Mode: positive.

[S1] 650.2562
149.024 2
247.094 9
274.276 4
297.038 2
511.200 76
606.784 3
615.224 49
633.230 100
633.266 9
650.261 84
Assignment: Precursor loses NH3 to 633.230. Tentative formulas, best first: C33H41NNaO11+ 0.08. It comes off at 1.0 min.

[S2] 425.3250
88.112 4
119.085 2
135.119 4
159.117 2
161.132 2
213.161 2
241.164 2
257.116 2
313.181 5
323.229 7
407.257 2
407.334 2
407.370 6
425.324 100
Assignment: Tentative composition C23H46NaO5+. This ion alone may not settle the call. It comes off at 3.5 min.

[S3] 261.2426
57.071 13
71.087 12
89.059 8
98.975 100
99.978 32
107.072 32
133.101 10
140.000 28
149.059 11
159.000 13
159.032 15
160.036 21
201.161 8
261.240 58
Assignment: Tentative composition C15H33O3+. The call may need more than this one scan. It comes off at 1.7 min.

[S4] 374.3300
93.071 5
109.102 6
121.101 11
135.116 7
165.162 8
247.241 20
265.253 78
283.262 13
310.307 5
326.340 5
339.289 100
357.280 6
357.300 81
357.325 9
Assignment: Probably MG 18:1, C21H40O4, as [M+NH4]+. It comes off at 3.0 min.
Peaks:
- 93.071: C7H9+
- 109.102: C8H13+
- 121.101: C9H13+
- 135.116: C10H15+
- 247.241: C18H31+
- 265.253: C18H33O+
- 283.262: C18H35O2+ (C3H9NO2 lost)
- 339.289: C21H39O3+ (H2O + NH3 lost)
- 357.300: C21H41O4+ (NH3 lost)

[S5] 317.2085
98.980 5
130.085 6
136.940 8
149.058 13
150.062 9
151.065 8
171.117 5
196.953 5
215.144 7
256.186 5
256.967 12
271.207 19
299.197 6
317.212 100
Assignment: Precursor loses H2O to 299.197. It comes off at 0.7 min.

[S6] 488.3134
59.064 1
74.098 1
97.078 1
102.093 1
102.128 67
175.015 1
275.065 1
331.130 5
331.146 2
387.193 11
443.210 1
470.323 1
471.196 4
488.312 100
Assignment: Small ions: 102.128 C6H16N+. Tentative formulas, best first: C27H42N3O5+ 0.08. It comes off at 0.8 min.

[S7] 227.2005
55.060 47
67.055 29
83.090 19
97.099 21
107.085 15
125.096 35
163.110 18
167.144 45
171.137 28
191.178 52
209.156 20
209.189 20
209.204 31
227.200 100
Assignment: Composition C14H27O2+; not identified further. It comes off at 1.4 min.

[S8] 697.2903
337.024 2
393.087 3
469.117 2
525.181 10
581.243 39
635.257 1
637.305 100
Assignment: Tentative formulas, best first: C30H49O18+ 0.36. It comes off at 2.6 min.

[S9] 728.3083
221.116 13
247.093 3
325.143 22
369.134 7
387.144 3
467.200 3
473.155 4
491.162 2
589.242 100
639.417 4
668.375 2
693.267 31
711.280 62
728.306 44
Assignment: Precursor loses NH3 to 711.280, H2O + NH3 to 693.267. It comes off at 1.5 min.

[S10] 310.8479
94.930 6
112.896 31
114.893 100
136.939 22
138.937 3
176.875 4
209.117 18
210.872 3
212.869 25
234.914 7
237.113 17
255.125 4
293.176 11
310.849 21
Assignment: Likely inorganic or metal-containing ion. It comes off at 0.5 min.

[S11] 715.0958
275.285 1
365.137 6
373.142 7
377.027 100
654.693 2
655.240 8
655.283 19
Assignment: Tentative formulas, best first: C35H23O17+ 0.09. It comes off at 1.0 min.

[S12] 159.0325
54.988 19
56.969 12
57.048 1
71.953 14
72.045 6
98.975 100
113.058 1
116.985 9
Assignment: Likely inorganic or metal-containing ion. It comes off at 0.1 min.

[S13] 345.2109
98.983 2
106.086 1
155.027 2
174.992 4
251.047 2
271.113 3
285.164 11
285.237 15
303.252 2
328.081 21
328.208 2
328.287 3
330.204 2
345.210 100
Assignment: Small ions: 106.086 C4H12NO2+. It comes off at 2.2 min.

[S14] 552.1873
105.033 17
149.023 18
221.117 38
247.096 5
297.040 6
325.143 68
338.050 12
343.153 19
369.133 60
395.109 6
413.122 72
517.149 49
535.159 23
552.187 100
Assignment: Tentative composition C29H30NO10+. It comes off at 0.4 min.
Peaks:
- 105.033: C7H5O+
- 149.023: C8H5O3+
- 221.117: C13H17O3+
- 247.096: C14H15O4+
- 297.040: C16H9O6+
- 325.143: C20H21O4+
- 338.050: C14H12NO9+
- 343.153: C20H23O5+
- 369.133: C21H21O6+
- 413.122: C22H21O8+
- 517.149: C29H25O9+ (H2O + NH3 lost)
- 535.159: C29H27O10+ (NH3 lost)
- 552.187: C29H30NO10+ precursor

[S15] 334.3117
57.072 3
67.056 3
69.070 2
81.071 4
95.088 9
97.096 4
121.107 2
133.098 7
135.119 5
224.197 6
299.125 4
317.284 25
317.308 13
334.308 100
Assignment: Composition C22H40NO+; not identified further. It comes off at 3.3 min.

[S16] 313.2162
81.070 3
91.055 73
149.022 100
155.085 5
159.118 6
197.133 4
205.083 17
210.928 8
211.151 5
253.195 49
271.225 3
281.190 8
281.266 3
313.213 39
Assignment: Precursor loses C2H4O2 to 253.195. Small ions: 91.055 C7H7+. Often a marker: 91.055 (benzyl or tropylium); isomers are possible. It comes off at 1.6 min.

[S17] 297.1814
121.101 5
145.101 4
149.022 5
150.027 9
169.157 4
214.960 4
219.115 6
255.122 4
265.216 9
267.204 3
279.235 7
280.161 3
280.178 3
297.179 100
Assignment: Tentative composition C15H25N2O4+. The call may need more than this one scan. It comes off at 1.3 min.

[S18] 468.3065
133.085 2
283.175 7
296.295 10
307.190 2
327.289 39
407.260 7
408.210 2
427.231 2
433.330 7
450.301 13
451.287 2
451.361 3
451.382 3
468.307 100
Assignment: Tentative composition C22H47NO7P+. A better scan would help confirm this. It comes off at 2.2 min.
Peaks:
- 133.085: C6H13O3+
- 296.295: C19H38NO+
- 327.289: C20H39O3+
- 468.307: C22H47NO7P+ precursor

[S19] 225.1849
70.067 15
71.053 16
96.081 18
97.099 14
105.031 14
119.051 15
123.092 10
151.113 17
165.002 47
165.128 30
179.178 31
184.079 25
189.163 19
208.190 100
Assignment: Precursor loses 2 H2O to 189.163, CH2O2 to 179.178. Small ions: 165.128 C11H17O+. It comes off at 1.1 min.

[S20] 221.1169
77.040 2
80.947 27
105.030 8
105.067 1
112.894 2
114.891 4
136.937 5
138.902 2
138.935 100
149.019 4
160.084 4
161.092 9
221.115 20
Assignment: Tentative composition C13H17O3+. A better scan would help confirm this. Some main peaks are unassigned, so the spectrum may be mixed. It comes off at 0.4 min.

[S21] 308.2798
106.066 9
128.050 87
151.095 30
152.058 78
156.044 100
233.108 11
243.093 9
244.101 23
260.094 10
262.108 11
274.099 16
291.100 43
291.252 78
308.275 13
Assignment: Tentative composition C16H38NO4+. The call may need more than this one scan. It comes off at 1.1 min.

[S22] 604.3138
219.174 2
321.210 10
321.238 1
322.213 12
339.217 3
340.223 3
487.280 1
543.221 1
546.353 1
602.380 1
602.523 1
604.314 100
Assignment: Tentative formulas, best first: C27H51NNaO10S+ 0.13. It comes off at 2.5 min.

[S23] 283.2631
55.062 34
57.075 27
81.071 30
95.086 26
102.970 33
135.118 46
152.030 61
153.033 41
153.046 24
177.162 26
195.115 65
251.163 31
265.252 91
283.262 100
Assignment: C18H35O2+; most likely C18H34O2 as [M+H]+. No structure assigned. It comes off at 1.1 min.

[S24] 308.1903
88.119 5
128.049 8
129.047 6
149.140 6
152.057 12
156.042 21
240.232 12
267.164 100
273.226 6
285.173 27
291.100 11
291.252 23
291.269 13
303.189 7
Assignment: Small ions: 149.140 C5H17N4O+. It comes off at 1.5 min.

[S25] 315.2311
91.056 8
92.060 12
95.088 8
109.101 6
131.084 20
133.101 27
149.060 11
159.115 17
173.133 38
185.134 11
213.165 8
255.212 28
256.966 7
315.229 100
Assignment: Tentatively Methyl dehydroabietate, COC(=O)C1(C)CCCC2(C)c3ccc(C(C)C)cc3CCC12 or a related isomer (C21H30O2, [M+H]+). It comes off at 3.0 min.
Peaks:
- 109.101: C8H13+
- 133.101: C10H13+
- 149.060: C9H9O2+
- 173.133: C13H17+
- 185.134: C14H17+
- 213.165: C16H21+
- 255.212: C19H27+ (C2H4O2 lost)
- 315.229: C21H31O2+ precursor
Candidates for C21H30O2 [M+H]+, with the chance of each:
- Methyl dehydroabietate, COC(=O)C1(C)CCCC2(C)c3ccc(C(C)C)cc3CCC12 43%
- none of these 57%

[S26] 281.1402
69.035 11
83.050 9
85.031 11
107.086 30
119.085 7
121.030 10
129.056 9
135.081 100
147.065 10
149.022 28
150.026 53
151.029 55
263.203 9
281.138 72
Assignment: C15H21O5+; most likely C15H20O5 as [M+H]+. No structure assigned. It comes off at 0.7 min.
Peaks:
- 83.050: C5H7O+
- 107.086: C8H11+
- 119.085: C9H11+
- 135.081: C9H11O+
- 147.065: C6H11O4+
- 149.022: C8H5O3+
- 281.138: C15H21O5+ precursor

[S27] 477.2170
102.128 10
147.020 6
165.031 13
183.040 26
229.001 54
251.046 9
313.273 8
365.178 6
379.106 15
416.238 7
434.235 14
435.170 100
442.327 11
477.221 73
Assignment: Precursor loses C3H6 to 435.170. Small ions: 102.128 C6H16N+. It comes off at 1.7 min.

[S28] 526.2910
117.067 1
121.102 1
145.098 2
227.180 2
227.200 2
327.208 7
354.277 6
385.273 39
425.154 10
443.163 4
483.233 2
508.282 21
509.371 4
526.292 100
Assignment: Probably LPE 22:6, C27H44NO7P, as [M+H]+. It comes off at 1.4 min.
Peaks:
- 227.180: C17H23+
- 227.200: C14H27O2+
- 327.208: C18H32O3P+
- 385.273: C25H37O3+
- 508.282: C27H43NO6P+ (H2O lost)
- 526.292: C27H45NO7P+ precursor

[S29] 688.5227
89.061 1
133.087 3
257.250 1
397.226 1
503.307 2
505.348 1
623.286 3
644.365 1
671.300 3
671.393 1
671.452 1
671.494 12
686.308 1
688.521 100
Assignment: C34H74NO12+; most likely C34H70O12 as [M+NH4]+. No structure assigned. It comes off at 1.6 min.
Peaks:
- 133.087: C6H13O3+
- 503.307: C22H47O12+
- 671.494: C34H71O12+ (NH3 lost)
- 688.521: C34H74NO12+ precursor
Candidates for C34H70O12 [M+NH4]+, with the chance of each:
- CCCCCCCCCCCCOCCOCCOCCOCCOCCOCCOCCOCCOCCOCCOCCO 29%
- CCCCCCCCCOCCOCCOCCOCCOCCOCCOCCOCCOCCOCCOCCOCCC 6%
- none of these 65%

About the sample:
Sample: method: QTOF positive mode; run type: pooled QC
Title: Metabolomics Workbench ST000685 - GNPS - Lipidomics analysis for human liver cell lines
Tags: Metabolomics Workbench, ST000685, MS analysis
